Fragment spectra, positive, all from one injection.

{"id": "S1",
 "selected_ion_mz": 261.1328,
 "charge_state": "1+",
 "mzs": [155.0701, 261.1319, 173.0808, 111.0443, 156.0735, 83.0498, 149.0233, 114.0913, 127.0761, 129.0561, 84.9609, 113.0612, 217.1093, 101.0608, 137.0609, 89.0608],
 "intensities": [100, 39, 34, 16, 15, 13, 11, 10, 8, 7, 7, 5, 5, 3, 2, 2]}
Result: Probably not a sample metabolite as such: magnesium adduct ion, MgC12H19N3O2+. Estimated probability 0.65. It comes off at 5.0 min.

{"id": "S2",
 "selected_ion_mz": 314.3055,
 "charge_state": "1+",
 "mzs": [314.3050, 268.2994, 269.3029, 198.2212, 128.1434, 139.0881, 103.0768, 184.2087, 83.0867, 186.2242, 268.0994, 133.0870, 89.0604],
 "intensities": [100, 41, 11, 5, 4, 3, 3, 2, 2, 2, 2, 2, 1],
 "assignment": ["precursor", "C18H38N+ (loss of CH2O2)", "", "C13H28N+ (loss of C6H12O2)", "C8H18N+ (loss of C11H22O2)", "", "C5H11O2+", "", "C6H11+", "", "", "", ""]}
Result: Likely formula C19H39NO2 ([M+H]+, ion C19H40NO2+). This scan alone may not settle the call. Estimated probability 0.74. It comes off at 5.1 min.
Ranked candidates for C19H39NO2 [M+H]+: CCCCCCCCCCCC(NCCCCCC)C(=O)O (in silico): 11%; not listed: 89%

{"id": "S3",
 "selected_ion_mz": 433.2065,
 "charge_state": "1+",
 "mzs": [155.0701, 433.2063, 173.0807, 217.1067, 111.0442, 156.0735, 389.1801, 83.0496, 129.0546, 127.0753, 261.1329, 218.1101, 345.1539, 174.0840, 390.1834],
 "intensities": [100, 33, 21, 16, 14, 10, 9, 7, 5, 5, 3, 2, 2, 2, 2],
 "assignment": ["", "precursor", "C8H13O4+", "C10H17O5+", "C6H7O2+", "", "C18H29O9+ (loss of C2H4O)", "C5H7O+", "C6H9O3+", "C7H11O2+", "", "", "", "", ""]}
Result: [M+H]+ of C20H32O10; best candidate, uncertain: 1,4,7,14,17,20-hexaoxacyclohexacosane-8,13,21,26-tetrone, O=C1CCCCC(=O)OCCOCCOC(=O)CCCCC(=O)OCCOCCO1. Class: Carboxylic acids and derivatives. Estimated probability 0.67. It comes off at 5.1 min.
Ranked candidates for C20H32O10 [M+H]+: 1,4,7,14,17,20-hexaoxacyclohexacosane-8,13,21,26-tetrone, O=C1CCCCC(=O)OCCOCCOC(=O)CCCCC(=O)OCCOCCO1: 67%; not listed: 33%

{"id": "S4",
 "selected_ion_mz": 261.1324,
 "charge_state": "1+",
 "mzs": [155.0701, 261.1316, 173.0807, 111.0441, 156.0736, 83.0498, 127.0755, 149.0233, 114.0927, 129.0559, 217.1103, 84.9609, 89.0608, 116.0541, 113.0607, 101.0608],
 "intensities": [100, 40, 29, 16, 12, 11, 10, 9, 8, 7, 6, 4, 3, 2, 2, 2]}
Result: Probably not a sample metabolite as such: magnesium adduct ion, MgC12H19N3O2+. Estimated probability 0.65. It comes off at 5.1 min.

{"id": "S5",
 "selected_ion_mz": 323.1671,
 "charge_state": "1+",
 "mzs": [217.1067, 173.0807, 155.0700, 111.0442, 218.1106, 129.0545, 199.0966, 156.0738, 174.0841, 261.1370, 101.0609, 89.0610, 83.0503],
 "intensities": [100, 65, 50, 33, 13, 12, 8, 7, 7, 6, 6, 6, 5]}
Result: Fragments with one fitting formula: 101.0609 C5H9O2+, 89.0610 C4H9O2+. It comes off at 5.1 min.

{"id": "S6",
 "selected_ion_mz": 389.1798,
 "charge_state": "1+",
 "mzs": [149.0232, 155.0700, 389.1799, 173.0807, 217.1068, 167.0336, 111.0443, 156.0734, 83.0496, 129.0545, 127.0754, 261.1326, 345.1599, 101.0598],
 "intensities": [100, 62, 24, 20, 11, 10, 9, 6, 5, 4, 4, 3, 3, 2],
 "assignment": ["C8H5O3+", "", "precursor", "C8H13O4+", "C10H17O5+ (loss of C8H12O4)", "C8H7O4+", "C6H7O2+", "", "C5H7O+", "C6H9O3+", "", "", "", ""]}
Result: [M+H]+ of C18H28O9; best candidate, uncertain: 1,4,7,14,17-pentaoxacyclotricosane-8,13,18,23-tetrone, O=C1CCCCC(=O)OCCOC(=O)CCCCC(=O)OCCOCCO1. Estimated probability 0.64. It comes off at 5.2 min.
Ranked candidates for C18H28O9 [M+H]+: 1,4,7,14,17-pentaoxacyclotricosane-8,13,18,23-tetrone, O=C1CCCCC(=O)OCCOC(=O)CCCCC(=O)OCCOCCO1: 64%; not listed: 36%

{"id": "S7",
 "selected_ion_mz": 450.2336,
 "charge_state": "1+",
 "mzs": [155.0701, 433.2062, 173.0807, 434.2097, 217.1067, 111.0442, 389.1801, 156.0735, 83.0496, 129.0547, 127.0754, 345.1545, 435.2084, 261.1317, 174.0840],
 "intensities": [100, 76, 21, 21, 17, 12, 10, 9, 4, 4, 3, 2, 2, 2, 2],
 "assignment": ["", "C20H33O10+ (loss of NH3)", "C8H13O4+", "", "C10H17O5+", "C6H7O2+", "C18H29O9+ (loss of C2H7NO)", "", "C5H7O+", "", "", "", "", "", ""]}
Result: Likely 1,4,7,14,17,20-hexaoxacyclohexacosane-8,13,21,26-tetrone, O=C1CCCCC(=O)OCCOCCOC(=O)CCCCC(=O)OCCOCCO1 (C20H32O10, [M+NH4]+). Estimated probability 0.74. It comes off at 5.2 min.
Ranked candidates for C20H32O10 [M+NH4]+: 1,4,7,14,17,20-hexaoxacyclohexacosane-8,13,21,26-tetrone, O=C1CCCCC(=O)OCCOCCOC(=O)CCCCC(=O)OCCOCCO1: 74%; not listed: 26%

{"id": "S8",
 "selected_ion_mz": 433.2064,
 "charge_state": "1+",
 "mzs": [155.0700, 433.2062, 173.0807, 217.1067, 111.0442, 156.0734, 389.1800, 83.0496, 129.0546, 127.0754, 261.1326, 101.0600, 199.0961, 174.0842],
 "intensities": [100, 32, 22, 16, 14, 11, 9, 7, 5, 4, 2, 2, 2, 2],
 "assignment": ["", "precursor", "C8H13O4+", "C10H17O5+", "C6H7O2+", "", "C18H29O9+ (loss of C2H4O)", "C5H7O+", "C6H9O3+", "C7H11O2+", "", "", "", ""]}
Result: [M+H]+ of C20H32O10; best candidate, uncertain: 1,4,7,14,17,20-hexaoxacyclohexacosane-8,13,21,26-tetrone, O=C1CCCCC(=O)OCCOCCOC(=O)CCCCC(=O)OCCOCCO1. Class: Carboxylic acids and derivatives. Estimated probability 0.67. It comes off at 5.2 min.
Ranked candidates for C20H32O10 [M+H]+: 1,4,7,14,17,20-hexaoxacyclohexacosane-8,13,21,26-tetrone, O=C1CCCCC(=O)OCCOCCOC(=O)CCCCC(=O)OCCOCCO1: 67%; not listed: 33%

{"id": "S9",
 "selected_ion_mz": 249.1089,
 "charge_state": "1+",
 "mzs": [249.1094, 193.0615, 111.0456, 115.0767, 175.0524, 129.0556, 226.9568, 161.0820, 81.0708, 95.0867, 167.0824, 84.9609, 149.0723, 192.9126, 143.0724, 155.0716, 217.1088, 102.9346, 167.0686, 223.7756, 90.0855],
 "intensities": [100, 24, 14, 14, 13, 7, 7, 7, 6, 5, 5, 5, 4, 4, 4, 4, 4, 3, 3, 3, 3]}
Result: Ion formula probably C12H18NaO4+. This scan alone may not settle the call. It comes off at 5.2 min.

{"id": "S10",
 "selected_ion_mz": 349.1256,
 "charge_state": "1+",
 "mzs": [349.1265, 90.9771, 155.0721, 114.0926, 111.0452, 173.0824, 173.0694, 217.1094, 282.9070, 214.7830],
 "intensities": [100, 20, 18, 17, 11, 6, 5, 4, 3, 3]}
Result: Ion formula probably C16H22NaO7+. Another ion of the same compound would help confirm this. It comes off at 5.3 min.

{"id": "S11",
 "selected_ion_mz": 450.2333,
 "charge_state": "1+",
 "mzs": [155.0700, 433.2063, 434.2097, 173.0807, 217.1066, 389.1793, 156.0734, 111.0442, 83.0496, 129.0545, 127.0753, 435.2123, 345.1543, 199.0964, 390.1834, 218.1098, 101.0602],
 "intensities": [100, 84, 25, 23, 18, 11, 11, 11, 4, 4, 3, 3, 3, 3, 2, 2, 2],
 "assignment": ["", "C20H33O10+ (loss of NH3)", "", "C8H13O4+", "C10H17O5+", "C18H29O9+ (loss of C2H7NO)", "", "C6H7O2+", "C5H7O+", "C6H9O3+", "", "", "", "", "", "", ""]}
Result: Likely 1,4,7,14,17,20-hexaoxacyclohexacosane-8,13,21,26-tetrone, O=C1CCCCC(=O)OCCOCCOC(=O)CCCCC(=O)OCCOCCO1 (C20H32O10, [M+NH4]+). Estimated probability 0.74. It comes off at 5.3 min.
Ranked candidates for C20H32O10 [M+NH4]+: 1,4,7,14,17,20-hexaoxacyclohexacosane-8,13,21,26-tetrone, O=C1CCCCC(=O)OCCOCCOC(=O)CCCCC(=O)OCCOCCO1: 74%; not listed: 26%

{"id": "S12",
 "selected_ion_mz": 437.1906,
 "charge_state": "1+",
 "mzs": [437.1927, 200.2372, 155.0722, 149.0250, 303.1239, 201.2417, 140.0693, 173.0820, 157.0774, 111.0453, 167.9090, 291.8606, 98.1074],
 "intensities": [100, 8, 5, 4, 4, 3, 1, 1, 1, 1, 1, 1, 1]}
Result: Fragments with one fitting formula: 111.0453 C6H7O2+. Tentative formulas, best first: C19H30N2NaO8+ (76% of fragment height). It comes off at 5.3 min.

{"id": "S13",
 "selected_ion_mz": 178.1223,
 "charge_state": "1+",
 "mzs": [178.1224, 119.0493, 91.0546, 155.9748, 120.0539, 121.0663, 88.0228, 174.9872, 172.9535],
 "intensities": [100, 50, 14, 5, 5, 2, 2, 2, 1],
 "assignment": ["precursor", "C8H7O+ (loss of C3H9N)", "C7H7+ (loss of C4H9NO)", "", "", "C8H9O+ (loss of C3H7N)", "", "", ""]}
Result: The ion is C11H16NO+. This scan alone may not settle the call. Estimated probability 0.91. It comes off at 5.3 min.

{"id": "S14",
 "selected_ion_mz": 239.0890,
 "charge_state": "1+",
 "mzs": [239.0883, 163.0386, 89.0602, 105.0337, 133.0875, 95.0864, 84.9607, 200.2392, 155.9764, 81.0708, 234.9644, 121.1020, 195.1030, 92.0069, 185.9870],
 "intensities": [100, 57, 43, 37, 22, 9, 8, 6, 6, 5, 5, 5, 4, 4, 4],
 "assignment": ["precursor", "", "C4H9O2+ (loss of C6H7NaO3)", "C7H5O+ (loss of C3H11NaO4)", "C6H13O3+ (loss of C4H3NaO2)", "C7H11+ (loss of C3H5NaO5)", "", "", "", "C6H9+ (loss of C4H7NaO5)", "", "C9H13+ (loss of CH3NaO5)", "", "", ""]}
Result: The ion is C10H16NaO5+. Another ion of the same compound would help confirm this. Estimated probability 0.97. It comes off at 5.3 min.

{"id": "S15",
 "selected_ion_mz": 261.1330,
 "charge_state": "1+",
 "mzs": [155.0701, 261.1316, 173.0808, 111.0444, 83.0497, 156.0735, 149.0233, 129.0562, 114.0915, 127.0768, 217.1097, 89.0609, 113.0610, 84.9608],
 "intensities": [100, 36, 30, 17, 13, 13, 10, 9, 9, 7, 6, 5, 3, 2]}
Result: Probably not a sample metabolite as such: magnesium adduct ion, MgC12H19N3O2+. Estimated probability 0.65. It comes off at 5.3 min.

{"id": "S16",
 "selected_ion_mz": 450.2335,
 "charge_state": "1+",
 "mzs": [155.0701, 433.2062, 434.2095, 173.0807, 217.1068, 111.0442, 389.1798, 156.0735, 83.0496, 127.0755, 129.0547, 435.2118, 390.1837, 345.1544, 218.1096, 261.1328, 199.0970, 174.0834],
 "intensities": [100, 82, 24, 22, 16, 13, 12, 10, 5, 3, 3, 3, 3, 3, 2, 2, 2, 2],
 "assignment": ["", "C20H33O10+ (loss of NH3)", "", "C8H13O4+", "C10H17O5+", "C6H7O2+", "C18H29O9+ (loss of C2H7NO)", "", "C5H7O+", "", "", "", "", "", "", "", "", ""]}
Result: Likely 1,4,7,14,17,20-hexaoxacyclohexacosane-8,13,21,26-tetrone, O=C1CCCCC(=O)OCCOCCOC(=O)CCCCC(=O)OCCOCCO1 (C20H32O10, [M+NH4]+). Estimated probability 0.74. It comes off at 5.4 min.
Ranked candidates for C20H32O10 [M+NH4]+: 1,4,7,14,17,20-hexaoxacyclohexacosane-8,13,21,26-tetrone, O=C1CCCCC(=O)OCCOCCOC(=O)CCCCC(=O)OCCOCCO1: 74%; not listed: 26%

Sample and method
Organism: Homo sapiens
MS platform: Q Exactive
Preparation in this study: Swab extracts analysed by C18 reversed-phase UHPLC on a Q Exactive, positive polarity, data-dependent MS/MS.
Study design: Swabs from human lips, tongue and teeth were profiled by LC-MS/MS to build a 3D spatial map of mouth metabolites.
Material: mouth swab
Method: C18 RP-UHPLC, Q Exactive, positive mode
Title: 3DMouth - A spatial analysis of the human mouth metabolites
